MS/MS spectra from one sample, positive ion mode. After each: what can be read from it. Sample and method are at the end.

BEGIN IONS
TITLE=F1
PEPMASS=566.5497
95.0860 45 C7H11+
236.2353 76
253.2793 40
264.2680 999 C18H34N+
265.2727 179
282.2831 142
284.2917 46
292.3022 50
530.5193 47
548.5377 420 C36H70NO2+ (loss of H2O)
549.5427 165
566.5484 54 precursor
END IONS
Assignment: Tentatively the lipid Cer 36:1;O2 (C36H71NO3, [M+H]+). A better scan would help confirm this. Confidence 0.68. RT = 9.5 min

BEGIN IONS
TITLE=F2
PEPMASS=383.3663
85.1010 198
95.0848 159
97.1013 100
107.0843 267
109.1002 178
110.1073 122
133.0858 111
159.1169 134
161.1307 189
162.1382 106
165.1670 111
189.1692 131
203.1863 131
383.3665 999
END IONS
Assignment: Tentative composition C28H47+. RT = 9.4 min

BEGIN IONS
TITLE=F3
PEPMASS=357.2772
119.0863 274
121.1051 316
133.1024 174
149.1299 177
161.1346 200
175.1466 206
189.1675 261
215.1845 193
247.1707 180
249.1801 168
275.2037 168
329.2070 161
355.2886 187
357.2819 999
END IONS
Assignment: No confident formula. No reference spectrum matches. RT = 10.0 min

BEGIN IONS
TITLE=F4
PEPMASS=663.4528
251.0446 111
307.1152 81
327.0768 414 C18H16O4P+
382.3488 68
383.1388 373 C22H24O4P+
384.1353 83
439.2020 999 C26H32O4P+
440.2025 170
495.2657 888 C30H40O4P+ (loss of C12H24)
496.2683 349
551.3274 173 C34H48O4P+ (loss of C8H16)
607.3885 575 C38H56O4P+ (loss of C4H8)
608.3941 235
663.4529 688 precursor
END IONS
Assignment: [M+H]+ of C42H63O4P, probably Tris(2,4-di-tert-butylphenyl)phosphate, CC(C)(C)c1ccc(OP(=O)(Oc2ccc(C(C)(C)C)cc2C(C)(C)C)Oc2ccc(C(C)(C)C)cc2C(C)(C)C)c(C(C)(C)C)c1. Likely class: Organic phosphoric acids and derivatives. Confidence 0.80. RT = 9.3 min.
Possible structures for C42H63O4P [M+H]+ (probability): Tris(2,4-di-tert-butylphenyl)phosphate, CC(C)(C)c1ccc(OP(=O)(Oc2ccc(C(C)(C)C)cc2C(C)(C)C)Oc2ccc(C(C)(C)C)cc2C(C)(C)C)c(C(C)(C)C)c1 80%; not listed 20%

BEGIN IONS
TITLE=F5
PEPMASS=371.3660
81.0701 322 C6H9+
95.0854 525 C7H11+
97.0979 320
109.0999 332 C8H13+
123.1170 334 C9H15+
135.1158 339 C10H15+
137.1323 230 C10H17+
149.1325 626 C11H17+
151.1494 409
163.1459 292
179.1759 247
275.2740 266
315.3018 225
371.3668 999 precursor
END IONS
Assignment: Tentative composition C27H47+. Confidence 0.80. RT = 9.4 min

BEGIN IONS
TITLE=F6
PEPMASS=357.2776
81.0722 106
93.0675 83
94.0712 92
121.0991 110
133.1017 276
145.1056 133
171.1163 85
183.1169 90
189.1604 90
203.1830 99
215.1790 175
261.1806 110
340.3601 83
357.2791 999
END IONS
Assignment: Tentative composition C24H37O2+. RT = 9.3 min

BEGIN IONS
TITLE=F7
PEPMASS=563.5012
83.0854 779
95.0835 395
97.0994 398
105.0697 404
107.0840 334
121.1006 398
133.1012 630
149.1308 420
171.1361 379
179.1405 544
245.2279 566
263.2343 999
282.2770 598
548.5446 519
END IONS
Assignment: Tentative composition C36H67O4+. A better scan would help confirm this. Some main peaks are unassigned, so the spectrum may be mixed. RT = 9.3 min

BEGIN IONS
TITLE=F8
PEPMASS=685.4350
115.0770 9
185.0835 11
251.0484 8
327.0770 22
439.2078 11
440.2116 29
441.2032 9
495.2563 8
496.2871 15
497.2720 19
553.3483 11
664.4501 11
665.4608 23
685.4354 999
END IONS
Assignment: Tentative composition C42H63NaO4P+. Another ion of the same compound would help confirm this. RT = 9.2 min

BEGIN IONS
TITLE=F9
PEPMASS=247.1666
124.0393 52
124.0857 999 C6H10N3+ (loss of C6H9N3)
125.0874 46
148.0852 197
151.1023 53
165.1123 46 C8H13N4+ (loss of C4H6N2)
182.1191 47
189.1107 69
206.1409 89
207.1375 55
230.1410 59
232.0989 55
END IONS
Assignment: Tentative composition C12H19N6+. A better scan would help confirm this. Confidence 0.90. RT = 10.1 min

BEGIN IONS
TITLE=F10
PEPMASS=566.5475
81.0699 72 C6H9+
83.0846 73 C6H11+
262.2524 220 C18H32N+
264.2756 74
265.2518 155 C18H33O+
266.2836 270 C18H36N+
284.2938 463 C18H38NO+
285.2953 116
302.3078 127
530.5341 72
546.5222 77
548.5406 999 C36H70NO2+ (loss of H2O)
549.5424 264
566.5489 426 precursor
END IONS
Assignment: Tentatively the lipid Cer 36:1;O2 (C36H71NO3, [M+H]+). Confidence 0.54. RT = 9.1 min

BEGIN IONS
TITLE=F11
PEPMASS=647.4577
147.1158 165 C11H15+
148.1179 65
189.1634 48 C14H21+
235.0533 112
236.0532 43
291.1144 190 C16H20O3P+
347.1815 187
348.1770 32
403.2446 35
423.2065 25 C26H32O3P+
441.2843 31
442.2952 28
591.3994 29
647.4578 999 precursor
END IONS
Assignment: Likely formula C42H63O3P ([M+H]+, ion C42H64O3P+). Likely class: Benzene and substituted derivatives. A better scan would help confirm this. Confidence 0.90. RT = 8.9 min.
Possible structures for C42H63O3P [M+H]+ (probability): Irgafos 168, CC(C)(C)c1ccc(OP(Oc2ccc(C(C)(C)C)cc2C(C)(C)C)Oc2ccc(C(C)(C)C)cc2C(C)(C)C)c(C(C)(C)C)c1 30%; tris(3,5-ditert-butylphenyl) phosphite, CC(C)(C)c1cc(OP(Oc2cc(C(C)(C)C)cc(C(C)(C)C)c2)Oc2cc(C(C)(C)C)cc(C(C)(C)C)c2)cc(C(C)(C)C)c1 6%; not listed 64%

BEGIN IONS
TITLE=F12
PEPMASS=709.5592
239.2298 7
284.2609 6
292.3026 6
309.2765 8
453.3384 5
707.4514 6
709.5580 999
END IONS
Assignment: Tentative composition C42H77O8+. A better scan would help confirm this. RT = 9.3 min

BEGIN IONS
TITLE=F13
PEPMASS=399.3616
79.0542 10 C6H7+
81.0694 13 C6H9+
83.0484 19 C5H7O+
95.0841 12
97.0644 185 C6H9O+
98.0668 9
109.0645 223 C7H9O+
109.1011 11 C8H13+
110.0682 12
123.0795 32 C8H11O+
123.1171 12 C9H15+
173.1321 9 C13H17+
381.3503 39 C28H45+ (loss of H2O)
399.3616 999 precursor
END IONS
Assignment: [M+H]+ of C28H46O; best candidate, uncertain: campest-4-en-3-one, CC(C)C(C)CCC(C)C1CCC2C3CCC4=CC(=O)CCC4(C)C3CCC12C. Likely class: Steroids and steroid derivatives. Confidence 0.70. RT = 8.9 min.
Possible structures for C28H46O [M+H]+ (probability): campest-4-en-3-one, CC(C)C(C)CCC(C)C1CCC2C3CCC4=CC(=O)CCC4(C)C3CCC12C 70%; CCC(C)CCCC(C)C1CCC2C3CCC4=CC(=O)CCC4(C)C3CCC12C 3%; not listed 27%

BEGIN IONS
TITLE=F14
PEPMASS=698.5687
76.0385 49 C2H6NO2+
213.1627 42 C16H21+
323.2736 95 C24H35+
324.2735 43
341.2827 180 C24H37O+
342.2832 63
416.3148 999 C26H42NO3+
417.3179 334
END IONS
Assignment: Tentatively CCCCCCCCC=CCCCCCCCC(=O)OC1CCC2(C)C(CCC3C2CCC2(C)C(C(C)CCC(=O)NCC(=O)O)CCC32)C1 or a related isomer (C44H75NO5, [M+H]+). Confidence 0.63. RT = 9.3 min.
Possible structures for C44H75NO5 [M+H]+ (probability): CCCCCCCCC=CCCCCCCCC(=O)OC1CCC2(C)C(CCC3C2CCC2(C)C(C(C)CCC(=O)NCC(=O)O)CCC32)C1 63%; not listed 37%

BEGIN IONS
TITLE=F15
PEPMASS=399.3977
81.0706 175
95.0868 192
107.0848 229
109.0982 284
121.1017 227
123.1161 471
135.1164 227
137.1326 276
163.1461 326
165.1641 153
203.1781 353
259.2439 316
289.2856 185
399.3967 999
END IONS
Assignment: Tentative composition C29H51+. RT = 10.0 min

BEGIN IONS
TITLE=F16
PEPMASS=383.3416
158.0992 22
171.0912 47 C11H11N2+
172.1007 52
173.1040 26
185.1083 67
186.1132 54
187.1229 524 C12H15N2+ (loss of C14H28)
188.1256 45
199.1252 45
200.1317 74
213.1414 68
368.3134 39
383.3425 999 precursor
END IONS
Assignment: Tentative composition C26H43N2+. A better scan would help confirm this. Confidence 0.69. RT = 9.2 min

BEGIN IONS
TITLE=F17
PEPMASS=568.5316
95.0857 69 C7H11+
242.2475 498 C15H32NO+
264.2694 84
265.2711 94
266.2836 331 C18H36N+
267.2848 96
284.2944 440 C18H38NO+
285.2976 90
490.4939 84
508.5102 999
509.5153 299
550.5192 192 C35H68NO3+ (loss of H2O)
551.5285 60
568.5290 74 precursor
END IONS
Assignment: Tentative composition C35H70NO4+. A better scan would help confirm this. Confidence 0.71. RT = 8.9 min

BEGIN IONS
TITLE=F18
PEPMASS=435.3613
95.0424 49
97.1058 43
98.9837 999 H4O4P+
116.9944 218
157.0998 41
165.0896 74
166.0929 62
415.3371 54
432.3885 67
433.3630 49
END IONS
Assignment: [M+H]+ of C24H51O4P; best candidate, uncertain: Tris(2-ethylhexyl)phosphate, CCCCC(CC)COP(=O)(OCC(CC)CCCC)OCC(CC)CCCC. Likely class: Organic phosphoric acids and derivatives. A better scan would help confirm this. Confidence 0.50. RT = 9.1 min.
Possible structures for C24H51O4P [M+H]+ (probability): Tris(2-ethylhexyl)phosphate, CCCCC(CC)COP(=O)(OCC(CC)CCCC)OCC(CC)CCCC 50%; trioctyl phosphate, CCCCCCCCOP(=O)(OCCCCCCCC)OCCCCCCCC 11%; tris(6-methylheptan-2-yl) phosphate, CC(C)CCCC(C)OP(=O)(OC(C)CCCC(C)C)OC(C)CCCC(C)C 5%; trioctan-4-yl phosphate, CCCCC(CCC)OP(=O)(OC(CCC)CCCC)OC(CCC)CCCC 3%; tris(5-methylheptyl) phosphate, CCC(C)CCCCOP(=O)(OCCCCC(C)CC)OCCCCC(C)CC 3%; not listed 28%

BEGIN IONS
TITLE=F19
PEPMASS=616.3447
243.0253 125 C6H12O8P+
268.0591 49 C15H10NO4+
286.0684 999 C8H17NO8P+
287.0712 100
598.3361 49
616.3440 113 precursor
END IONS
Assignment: Likely formula C27H54NO12P ([M+H]+, ion C27H55NO12P+). Likely class: Glycerophospholipids. Confidence 0.80. RT = 10.1 min

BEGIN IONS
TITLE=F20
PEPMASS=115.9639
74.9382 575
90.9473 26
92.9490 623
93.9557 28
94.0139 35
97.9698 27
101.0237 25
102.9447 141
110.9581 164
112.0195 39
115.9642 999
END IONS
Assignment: Reads as inorganic or metal-containing ion. Confidence 0.80. RT = 10.2 min

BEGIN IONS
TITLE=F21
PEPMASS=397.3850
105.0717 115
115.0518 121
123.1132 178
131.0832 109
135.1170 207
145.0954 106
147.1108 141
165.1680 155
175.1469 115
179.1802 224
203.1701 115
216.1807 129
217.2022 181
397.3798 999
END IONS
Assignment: Small ions: 135.1170 C10H15+. No confident formula. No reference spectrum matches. RT = 9.7 min

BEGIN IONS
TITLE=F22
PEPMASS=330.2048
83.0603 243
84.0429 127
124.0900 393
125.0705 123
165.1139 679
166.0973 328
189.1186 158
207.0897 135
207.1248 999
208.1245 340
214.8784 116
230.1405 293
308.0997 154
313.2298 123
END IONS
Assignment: Small ions: 125.0705 C6H9N2O+, 83.0603 C4H7N2+. No confident formula. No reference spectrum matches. RT = 10.1 min

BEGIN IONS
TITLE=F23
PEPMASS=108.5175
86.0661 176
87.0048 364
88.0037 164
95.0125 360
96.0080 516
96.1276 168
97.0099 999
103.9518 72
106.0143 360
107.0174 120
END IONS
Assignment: No confident formula. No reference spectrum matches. RT = 10.2 min

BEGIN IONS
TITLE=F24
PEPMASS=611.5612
83.0863 164
121.0992 217
125.0925 86
135.1158 115 C10H15+
139.1131 135
149.1322 175 C11H17+
177.1559 79
209.1941 86
227.1967 123
247.2412 218 C18H31+
265.2528 475 C18H33O+
283.2633 280 C18H35O2+
311.2940 999 C20H39O2+
312.2952 208
END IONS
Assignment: Tentative composition C38H75O5+. Confidence 0.80. RT = 9.4 min.
Possible structures for C38H74O5 [M+H]+ (probability): (18-ethoxy-18-oxooctadecan-7-yl) 12-hydroxyoctadecanoate, CCCCCCC(O)CCCCCCCCCCC(=O)OC(CCCCCC)CCCCCCCCCCC(=O)OCC 7%; 2-(2-hexadecanoyloxyethoxy)ethyl octadecanoate, CCCCCCCCCCCCCCCCCC(=O)OCCOCCOC(=O)CCCCCCCCCCCCCCC 6%; not listed 87%

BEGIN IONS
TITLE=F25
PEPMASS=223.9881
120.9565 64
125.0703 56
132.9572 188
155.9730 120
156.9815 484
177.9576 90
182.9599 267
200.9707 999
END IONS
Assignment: Reads as inorganic or metal-containing ion. Confidence 0.80. RT = 10.1 min

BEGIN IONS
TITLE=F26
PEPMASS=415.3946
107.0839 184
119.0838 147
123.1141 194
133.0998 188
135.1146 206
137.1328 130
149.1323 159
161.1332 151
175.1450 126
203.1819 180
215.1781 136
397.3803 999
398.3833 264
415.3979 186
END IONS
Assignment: Tentative composition C29H51O+. RT = 9.4 min

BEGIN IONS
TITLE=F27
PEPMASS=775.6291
227.2001 999 C14H27O2+
228.2035 130
255.2310 524 C16H31O2+
256.2346 83
283.2631 504 C18H35O2+
284.2642 68
311.2939 897 C20H39O2+
312.2972 165
END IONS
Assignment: Tentative composition C44H87O10+. Another ion of the same compound would help confirm this. Confidence 0.69. RT = 9.0 min

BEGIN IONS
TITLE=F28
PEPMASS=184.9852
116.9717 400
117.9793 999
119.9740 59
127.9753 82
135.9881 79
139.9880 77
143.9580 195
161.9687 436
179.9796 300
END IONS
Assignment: Reads as inorganic or metal-containing ion. Confidence 0.80. RT = 10.2 min

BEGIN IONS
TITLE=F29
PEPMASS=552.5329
81.0680 41
95.0850 56 C7H11+
266.2830 149 C18H36N+
268.2632 132 C17H34NO+
284.2937 412 C18H38NO+
285.2971 78
302.3035 136 C18H40NO2+
460.3642 44
516.5135 57 C35H66NO+ (loss of 2 H2O)
534.5239 999 C35H68NO2+ (loss of H2O)
535.5267 377
536.5396 63
552.5357 518 precursor
END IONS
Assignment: Tentatively the lipid Cer 35:1;O2 (C35H69NO3, [M+H]+). Confidence 0.62. RT = 9.3 min

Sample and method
Organism: Homo sapiens
Mass spectrometer: maXis
Sample: treatment: diet with more than 30 types of plants; method: maXis QTOF LC-MS
Study: American Gut Project - Subset of High vs Low Plant Eaters - MZmine Processing for FBMN
Keywords: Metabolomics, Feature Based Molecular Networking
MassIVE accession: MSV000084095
